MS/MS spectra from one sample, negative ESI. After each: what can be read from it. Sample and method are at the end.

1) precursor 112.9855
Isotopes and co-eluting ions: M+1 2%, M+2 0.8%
84.9901 100 CF3O-
112.9849 55 C2F3O2- precursor
92.9950 4
ID: Likely formula C2HF3O2 ([M-H]-, ion C2F3O2-). A better scan would help confirm this. (p = 0.77). Eluted at 0.6 min. CE 35.
Possible structures for C2HF3O2 [M-H]- (probability): Trifluoroacetic acid, O=C(O)C(F)(F)F 0.26; other 0.74

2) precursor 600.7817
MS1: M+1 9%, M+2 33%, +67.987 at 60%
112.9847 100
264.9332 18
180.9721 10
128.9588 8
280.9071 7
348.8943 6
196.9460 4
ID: Reads as inorganic or metal-containing ion. (p = 0.80). Eluted at 0.6 min. CE 35.

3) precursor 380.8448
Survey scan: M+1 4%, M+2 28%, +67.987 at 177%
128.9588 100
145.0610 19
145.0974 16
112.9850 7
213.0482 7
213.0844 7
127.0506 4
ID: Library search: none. Formula: undetermined. Eluted at 0.6 min. CE 35.

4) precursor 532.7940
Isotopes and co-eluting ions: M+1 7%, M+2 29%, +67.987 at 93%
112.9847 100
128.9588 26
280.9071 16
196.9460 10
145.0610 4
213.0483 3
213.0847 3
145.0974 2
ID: Reads as inorganic or metal-containing ion. (p = 0.80). Eluted at 0.6 min. CE 35.

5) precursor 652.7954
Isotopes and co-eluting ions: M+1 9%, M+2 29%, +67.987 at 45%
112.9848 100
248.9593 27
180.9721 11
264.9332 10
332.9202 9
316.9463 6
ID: Reads as inorganic or metal-containing ion. (p = 0.80). Eluted at 0.6 min. CE 35.

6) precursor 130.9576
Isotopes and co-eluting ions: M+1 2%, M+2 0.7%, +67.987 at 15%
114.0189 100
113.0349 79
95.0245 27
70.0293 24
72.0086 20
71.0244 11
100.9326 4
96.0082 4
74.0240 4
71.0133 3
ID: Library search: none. Formula: undetermined. Eluted at 0.6 min. CE 35.

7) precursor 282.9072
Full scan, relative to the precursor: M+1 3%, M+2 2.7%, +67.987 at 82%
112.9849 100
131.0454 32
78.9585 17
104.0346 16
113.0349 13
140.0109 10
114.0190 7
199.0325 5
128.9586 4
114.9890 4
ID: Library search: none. Formula: undetermined. Eluted at 0.6 min. CE 35.

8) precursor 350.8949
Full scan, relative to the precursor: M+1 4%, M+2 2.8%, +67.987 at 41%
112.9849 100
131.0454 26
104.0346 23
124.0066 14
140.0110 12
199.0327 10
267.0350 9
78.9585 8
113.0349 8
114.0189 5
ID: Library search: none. Formula: undetermined. Eluted at 0.6 min. CE 35.

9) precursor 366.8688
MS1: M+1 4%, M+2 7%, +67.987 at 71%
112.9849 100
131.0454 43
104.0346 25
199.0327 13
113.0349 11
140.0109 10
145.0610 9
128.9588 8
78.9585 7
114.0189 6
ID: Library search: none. Formula: undetermined. Eluted at 0.6 min. CE 35.

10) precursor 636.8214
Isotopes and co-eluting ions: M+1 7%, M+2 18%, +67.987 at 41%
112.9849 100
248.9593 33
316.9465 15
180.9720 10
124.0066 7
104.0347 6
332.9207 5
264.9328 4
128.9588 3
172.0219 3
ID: Reads as inorganic or metal-containing ion. (p = 0.80). Eluted at 0.6 min. CE 35.

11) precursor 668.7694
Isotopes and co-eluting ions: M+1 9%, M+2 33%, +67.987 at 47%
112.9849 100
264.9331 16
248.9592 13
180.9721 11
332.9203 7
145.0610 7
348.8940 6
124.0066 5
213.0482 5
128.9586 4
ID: Reads as inorganic or metal-containing ion. (p = 0.80). Eluted at 0.6 min. CE 35.

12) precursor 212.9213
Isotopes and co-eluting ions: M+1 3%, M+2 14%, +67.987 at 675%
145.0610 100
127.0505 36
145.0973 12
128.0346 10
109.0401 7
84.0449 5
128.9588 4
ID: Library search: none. Formula: undetermined. Eluted at 0.7 min. CE 35.

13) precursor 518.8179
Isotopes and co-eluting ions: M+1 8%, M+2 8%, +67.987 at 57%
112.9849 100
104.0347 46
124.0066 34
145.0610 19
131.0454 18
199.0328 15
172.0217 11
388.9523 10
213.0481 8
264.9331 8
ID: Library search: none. Formula: undetermined. Eluted at 0.7 min. CE 35.

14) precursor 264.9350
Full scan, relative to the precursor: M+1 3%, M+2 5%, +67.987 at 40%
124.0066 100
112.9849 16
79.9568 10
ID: Reads as salt cluster ion (C4H4O8Na2K-). A better scan would help confirm this. (p = 0.94). Eluted at 0.7 min. CE 35.

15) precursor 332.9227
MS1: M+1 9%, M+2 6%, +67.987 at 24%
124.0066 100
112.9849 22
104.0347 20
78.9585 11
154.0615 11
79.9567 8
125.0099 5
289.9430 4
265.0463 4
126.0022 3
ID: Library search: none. Formula: undetermined. Eluted at 0.7 min. CE 35.

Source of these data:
Species: Homo sapiens
Instrument: Thermo Fusion Tribrid Orbitrap
Sample: clinical group: non-IBD control; treatment: none (non-IBD control); material: colon biopsy; chromatography: Reversed phase; ACQUITY UPLC CSH C18 (100 x 1 mm, 1.7 um); sample source: Biopsy
Project: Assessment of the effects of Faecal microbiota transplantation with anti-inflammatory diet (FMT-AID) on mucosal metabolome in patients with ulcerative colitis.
